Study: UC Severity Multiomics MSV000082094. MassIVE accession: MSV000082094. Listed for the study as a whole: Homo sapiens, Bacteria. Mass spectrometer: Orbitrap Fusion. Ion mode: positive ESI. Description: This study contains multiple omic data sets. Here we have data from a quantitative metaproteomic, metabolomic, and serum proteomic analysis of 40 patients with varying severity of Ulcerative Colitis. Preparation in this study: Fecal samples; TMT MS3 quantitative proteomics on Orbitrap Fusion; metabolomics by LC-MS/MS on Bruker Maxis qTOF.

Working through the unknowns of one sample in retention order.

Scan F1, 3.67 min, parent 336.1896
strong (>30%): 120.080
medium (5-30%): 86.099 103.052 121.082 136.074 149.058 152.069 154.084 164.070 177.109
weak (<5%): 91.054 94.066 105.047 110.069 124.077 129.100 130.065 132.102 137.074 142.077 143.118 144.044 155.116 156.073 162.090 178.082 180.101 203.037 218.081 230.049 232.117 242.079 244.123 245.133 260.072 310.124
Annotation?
Fragments: 164.070 C9H10NO2+, 152.069 C8H10NO2+, 136.074 C8H10NO+, 120.080 C8H10N+. Likely formula C17H25N3O4 ([M+H]+, ion C17H26N3O4+). (p = 0.85).
Possible structures for C17H25N3O4 [M+H]+ (probability): Phe-Gly-Ile, CCC(C)C(NC(=O)CNC(=O)C(N)Cc1ccccc1)C(=O)O, p=0.22; Phe-Gly-Leu, CC(C)CC(NC(=O)CNC(=O)C(N)Cc1ccccc1)C(=O)O, p=0.11; Phe-Ile-Gly, CCC(C)C(NC(=O)C(N)Cc1ccccc1)C(=O)NCC(=O)O, p=0.07; Phe-Ala-Val, CC(NC(=O)C(N)Cc1ccccc1)C(=O)NC(C(=O)O)C(C)C, p=0.06; Phe-Leu-Gly, CC(C)CC(NC(=O)C(N)Cc1ccccc1)C(=O)NCC(=O)O, p=0.06; not listed, p=0.48

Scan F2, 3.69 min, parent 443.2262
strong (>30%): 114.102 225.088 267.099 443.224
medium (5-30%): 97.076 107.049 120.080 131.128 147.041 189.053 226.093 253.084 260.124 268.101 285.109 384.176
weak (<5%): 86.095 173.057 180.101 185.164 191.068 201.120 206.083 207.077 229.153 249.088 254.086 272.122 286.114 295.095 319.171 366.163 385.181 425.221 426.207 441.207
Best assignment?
Likely formula C23H30N4O5 ([M+H]+, ion C23H31N4O5+). (p = 0.90)

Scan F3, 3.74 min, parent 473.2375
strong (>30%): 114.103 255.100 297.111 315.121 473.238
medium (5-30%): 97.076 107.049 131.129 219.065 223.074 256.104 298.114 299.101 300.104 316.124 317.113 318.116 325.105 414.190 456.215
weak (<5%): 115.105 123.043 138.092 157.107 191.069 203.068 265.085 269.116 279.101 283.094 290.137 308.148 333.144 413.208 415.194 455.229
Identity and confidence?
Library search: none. Candidate ion formulas, none certain: C24H33N4O6+ (90% of fragment height). By mass alone: 131.129 C5H15N4+, 97.076 C5H9N2+.

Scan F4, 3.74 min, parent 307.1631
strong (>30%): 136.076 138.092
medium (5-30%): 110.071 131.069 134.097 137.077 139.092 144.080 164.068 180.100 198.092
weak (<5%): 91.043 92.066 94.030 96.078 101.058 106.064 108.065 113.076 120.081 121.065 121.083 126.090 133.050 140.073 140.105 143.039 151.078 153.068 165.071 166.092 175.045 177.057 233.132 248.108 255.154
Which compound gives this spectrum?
Main product ions: 136.076 C8H10NO+, 134.097 C9H12N+. Tentative composition C16H23N2O4+. (p = 0.88)

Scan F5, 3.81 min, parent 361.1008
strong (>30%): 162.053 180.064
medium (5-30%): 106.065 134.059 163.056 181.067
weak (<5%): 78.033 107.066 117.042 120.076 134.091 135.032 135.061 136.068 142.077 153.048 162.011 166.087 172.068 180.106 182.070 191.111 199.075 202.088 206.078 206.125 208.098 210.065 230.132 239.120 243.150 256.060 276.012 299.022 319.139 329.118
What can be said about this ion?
Likely formula C17H16N2O7 ([M+H]+, ion C17H17N2O7+). (p = 0.89)

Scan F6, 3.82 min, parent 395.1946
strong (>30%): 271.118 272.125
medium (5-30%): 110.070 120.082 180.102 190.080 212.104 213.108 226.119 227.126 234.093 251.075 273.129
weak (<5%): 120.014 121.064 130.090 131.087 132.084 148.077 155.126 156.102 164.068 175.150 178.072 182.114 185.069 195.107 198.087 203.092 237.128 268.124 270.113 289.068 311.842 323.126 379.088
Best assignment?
Likely formula C23H26N2O4 ([M+H]+, ion C23H27N2O4+). This scan alone may not settle the call. (p = 0.70)

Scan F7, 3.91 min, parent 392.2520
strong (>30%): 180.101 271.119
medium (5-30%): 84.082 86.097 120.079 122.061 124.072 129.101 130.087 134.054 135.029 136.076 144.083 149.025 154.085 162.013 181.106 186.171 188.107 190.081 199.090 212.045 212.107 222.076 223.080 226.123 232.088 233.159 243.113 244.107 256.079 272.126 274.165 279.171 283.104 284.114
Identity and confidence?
Tentative composition C21H34N3O4+. This scan alone may not settle the call. (p = 0.72).
Possible structures for C21H33N3O4 [M+H]+ (probability): Phe-Leu-Leu, CC(C)CC(NC(=O)C(CC(C)C)NC(=O)C(N)Cc1ccccc1)C(=O)O, p=0.10; Phe-Leu-Ile, CCC(C)C(NC(=O)C(CC(C)C)NC(=O)C(N)Cc1ccccc1)C(=O)O, p=0.09; Phe-Ile-Ile, CCC(C)C(NC(=O)C(NC(=O)C(N)Cc1ccccc1)C(C)CC)C(=O)O, p=0.09; Leu-Phe-Leu, CC(C)CC(N)C(=O)NC(Cc1ccccc1)C(=O)NC(CC(C)C)C(=O)O, p=0.03; Phe-Ile-Leu, CCC(C)C(NC(=O)C(N)Cc1ccccc1)C(=O)NC(CC(C)C)C(=O)O, p=0.03; not listed, p=0.66

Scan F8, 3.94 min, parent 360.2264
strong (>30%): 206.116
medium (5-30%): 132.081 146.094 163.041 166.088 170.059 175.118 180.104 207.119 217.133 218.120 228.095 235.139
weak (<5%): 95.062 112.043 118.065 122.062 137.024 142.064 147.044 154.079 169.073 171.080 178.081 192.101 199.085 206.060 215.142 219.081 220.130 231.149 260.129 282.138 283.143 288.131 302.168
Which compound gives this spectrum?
Tentative composition C20H30N3O3+. (p = 0.53)

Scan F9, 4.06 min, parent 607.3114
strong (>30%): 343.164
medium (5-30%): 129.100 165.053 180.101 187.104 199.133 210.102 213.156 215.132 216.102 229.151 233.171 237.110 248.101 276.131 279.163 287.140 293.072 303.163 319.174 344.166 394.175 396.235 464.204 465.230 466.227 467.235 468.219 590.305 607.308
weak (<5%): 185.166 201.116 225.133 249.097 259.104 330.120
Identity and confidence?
Tentative composition C33H43N4O7+. This scan alone may not settle the call. (p = 0.76)

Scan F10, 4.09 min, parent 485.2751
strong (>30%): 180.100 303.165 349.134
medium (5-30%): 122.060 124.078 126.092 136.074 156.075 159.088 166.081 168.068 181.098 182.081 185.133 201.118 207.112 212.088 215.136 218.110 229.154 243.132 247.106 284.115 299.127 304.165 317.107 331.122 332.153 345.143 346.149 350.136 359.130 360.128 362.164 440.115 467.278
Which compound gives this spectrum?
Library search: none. No formula scored well. By mass alone: 126.092 C7H12NO+.

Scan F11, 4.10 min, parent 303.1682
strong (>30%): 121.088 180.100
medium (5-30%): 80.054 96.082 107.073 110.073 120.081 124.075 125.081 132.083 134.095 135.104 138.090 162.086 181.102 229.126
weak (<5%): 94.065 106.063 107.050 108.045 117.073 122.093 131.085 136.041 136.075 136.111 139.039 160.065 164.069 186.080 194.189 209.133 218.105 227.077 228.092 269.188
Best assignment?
Tentative composition C17H23N2O3+. (p = 0.53)

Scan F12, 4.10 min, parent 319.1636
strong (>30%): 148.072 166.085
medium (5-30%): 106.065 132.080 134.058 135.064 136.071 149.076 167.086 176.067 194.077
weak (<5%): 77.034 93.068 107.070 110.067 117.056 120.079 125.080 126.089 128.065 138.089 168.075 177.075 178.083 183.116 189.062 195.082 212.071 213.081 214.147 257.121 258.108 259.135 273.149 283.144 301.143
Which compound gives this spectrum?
Likely formula C17H22N2O4 ([M+H]+, ion C17H23N2O4+). (p = 0.85)

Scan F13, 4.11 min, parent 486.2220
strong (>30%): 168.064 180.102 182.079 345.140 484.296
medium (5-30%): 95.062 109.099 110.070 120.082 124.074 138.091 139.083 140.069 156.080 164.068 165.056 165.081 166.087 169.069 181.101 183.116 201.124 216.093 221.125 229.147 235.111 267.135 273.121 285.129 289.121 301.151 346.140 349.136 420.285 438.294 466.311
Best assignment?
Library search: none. No formula scored well. By mass alone: 166.087 C9H12NO2+, 156.080 C11H10N+, 138.091 C8H12NO+.

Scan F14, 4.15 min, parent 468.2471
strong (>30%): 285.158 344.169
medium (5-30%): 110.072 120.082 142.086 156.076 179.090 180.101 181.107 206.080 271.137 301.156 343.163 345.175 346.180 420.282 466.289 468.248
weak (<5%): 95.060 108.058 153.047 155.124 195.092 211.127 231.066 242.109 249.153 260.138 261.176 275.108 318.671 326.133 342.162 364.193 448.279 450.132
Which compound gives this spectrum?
Tentative composition C26H34N3O5+. This scan alone may not settle the call. (p = 0.74)

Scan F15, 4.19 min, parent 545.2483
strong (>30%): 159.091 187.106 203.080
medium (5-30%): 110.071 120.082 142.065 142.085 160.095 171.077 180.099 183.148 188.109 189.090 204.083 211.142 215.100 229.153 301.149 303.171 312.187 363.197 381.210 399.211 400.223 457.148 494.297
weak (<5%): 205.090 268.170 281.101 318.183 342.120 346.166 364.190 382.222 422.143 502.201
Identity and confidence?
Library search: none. No formula scored well. By mass alone: 159.091 C10H11N2+, 142.065 C10H8N+.

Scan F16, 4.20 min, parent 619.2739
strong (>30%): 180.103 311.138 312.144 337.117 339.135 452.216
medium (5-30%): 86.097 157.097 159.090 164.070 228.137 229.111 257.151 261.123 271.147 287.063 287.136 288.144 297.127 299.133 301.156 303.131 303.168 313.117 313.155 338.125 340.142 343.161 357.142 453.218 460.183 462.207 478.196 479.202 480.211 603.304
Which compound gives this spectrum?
Tentative composition C33H39N4O8+. (p = 0.53)
